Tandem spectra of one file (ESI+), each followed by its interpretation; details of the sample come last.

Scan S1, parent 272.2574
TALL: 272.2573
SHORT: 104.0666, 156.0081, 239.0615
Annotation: Best ion formula, uncertain: C16H34NO2+. RT 3.8 min.

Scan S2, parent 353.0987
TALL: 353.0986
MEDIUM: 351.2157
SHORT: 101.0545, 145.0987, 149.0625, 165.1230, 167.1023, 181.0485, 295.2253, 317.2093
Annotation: The ion is C18H18NaO6+. Another ion of the same compound would help confirm this. RT 3.7 min.

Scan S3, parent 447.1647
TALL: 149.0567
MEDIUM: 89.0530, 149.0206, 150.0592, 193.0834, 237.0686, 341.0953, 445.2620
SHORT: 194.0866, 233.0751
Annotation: Best ion formula, uncertain: C23H27O9+. A better scan would help confirm this. Some main peaks are unassigned, so the spectrum may be mixed. RT 3.7 min.

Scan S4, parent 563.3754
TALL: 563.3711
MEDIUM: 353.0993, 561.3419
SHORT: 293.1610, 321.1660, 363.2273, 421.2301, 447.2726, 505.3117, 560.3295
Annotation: Best ion formula, uncertain: C27H56NaO10+. Another ion of the same compound would help confirm this. RT 3.7 min.

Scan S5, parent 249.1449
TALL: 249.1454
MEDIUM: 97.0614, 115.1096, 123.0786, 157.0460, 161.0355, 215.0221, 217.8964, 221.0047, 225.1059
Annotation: Best ion formula, uncertain: C13H22NaO3+. Another ion of the same compound would help confirm this. RT 3.6 min.

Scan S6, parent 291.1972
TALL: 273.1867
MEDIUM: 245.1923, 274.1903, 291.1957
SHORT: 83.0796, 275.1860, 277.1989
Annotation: Ranked ion formulas (unconfirmed): C15H31O3S+, score 0.09. Precursor loses H2O to 273.1867, CH2O2 to 245.1923. RT 3.7 min.

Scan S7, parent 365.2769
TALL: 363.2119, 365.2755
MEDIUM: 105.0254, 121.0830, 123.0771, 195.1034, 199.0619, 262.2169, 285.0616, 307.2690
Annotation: Best ion formula, uncertain: C19H38N2NaO3+. A better scan would help confirm this. RT 3.7 min.

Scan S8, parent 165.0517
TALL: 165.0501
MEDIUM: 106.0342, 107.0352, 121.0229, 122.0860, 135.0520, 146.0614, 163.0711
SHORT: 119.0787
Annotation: Best ion formula, uncertain: C7H10NaO3+. A better scan would help confirm this. RT 3.7 min.

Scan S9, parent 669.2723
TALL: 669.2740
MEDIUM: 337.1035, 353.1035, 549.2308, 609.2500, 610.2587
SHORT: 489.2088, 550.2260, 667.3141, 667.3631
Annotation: Precursor loses C2H4O2 to 609.2500, C6H12O6 to 489.2088. RT 3.8 min.

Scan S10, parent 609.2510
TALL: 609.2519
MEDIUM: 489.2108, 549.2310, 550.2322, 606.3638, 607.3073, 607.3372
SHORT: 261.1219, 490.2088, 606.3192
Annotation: Best ion formula, uncertain: C28H42NaO13+. Confidence 0.60. RT 3.8 min.
Peaks: m/z 261.1219 C17H18NaO+ | m/z 609.2519 C28H42NaO13+ (precursor)

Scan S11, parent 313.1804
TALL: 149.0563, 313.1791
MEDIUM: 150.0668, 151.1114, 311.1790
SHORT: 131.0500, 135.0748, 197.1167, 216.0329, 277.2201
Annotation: Best ion formula, uncertain: C20H25O3+. Some main peaks are unassigned, so the spectrum may be mixed. RT 3.7 min.

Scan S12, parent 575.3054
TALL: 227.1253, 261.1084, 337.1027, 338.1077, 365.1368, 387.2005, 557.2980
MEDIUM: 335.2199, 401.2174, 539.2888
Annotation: The ion is C28H47O12+. A better scan would help confirm this. Confidence 0.95. RT 3.8 min.
Peaks: m/z 227.1253 C12H19O4+ | m/z 261.1084 C15H17O4+ | m/z 335.2199 C20H31O4+ | m/z 387.2005 C19H31O8+ | m/z 401.2174 C20H33O8+ | m/z 557.2980 C28H45O11+ loss of H2O

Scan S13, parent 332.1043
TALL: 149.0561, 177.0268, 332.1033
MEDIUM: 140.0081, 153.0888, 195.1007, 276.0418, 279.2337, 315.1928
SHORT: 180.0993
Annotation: Best ion formula, uncertain: C12H24NNaO4PS+. Another ion of the same compound would help confirm this. RT 3.6 min.

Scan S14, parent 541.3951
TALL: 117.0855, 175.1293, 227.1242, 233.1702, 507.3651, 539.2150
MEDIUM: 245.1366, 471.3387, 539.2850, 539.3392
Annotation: Best ion formula, uncertain: C27H57O10+. A better scan would help confirm this. Some main peaks are unassigned, so the spectrum may be mixed. RT 3.8 min.

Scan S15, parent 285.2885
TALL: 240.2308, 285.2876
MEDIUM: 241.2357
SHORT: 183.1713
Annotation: Likely N-[3-(Dimethylamino)propyl]dodecanamide, CCCCCCCCCCCC(=O)NCCCN(C)C or a close isomer (C17H36N2O, [M+H]+). A better scan would help confirm this. Confidence 0.82. RT 3.8 min.
Peaks: m/z 240.2308 C15H30NO+ loss of C2H7N | m/z 285.2876 C17H37N2O+ (precursor)
Candidates for C17H36N2O [M+H]+, with the chance of each: N-[3-(Dimethylamino)propyl]dodecanamide, CCCCCCCCCCCC(=O)NCCCN(C)C (82%) | something else (18%)

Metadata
Organism or sample type: Homo sapiens
Instrument: maXis
Material: skin
Clinical group: healthy
Title: DrugMetabolism
MassIVE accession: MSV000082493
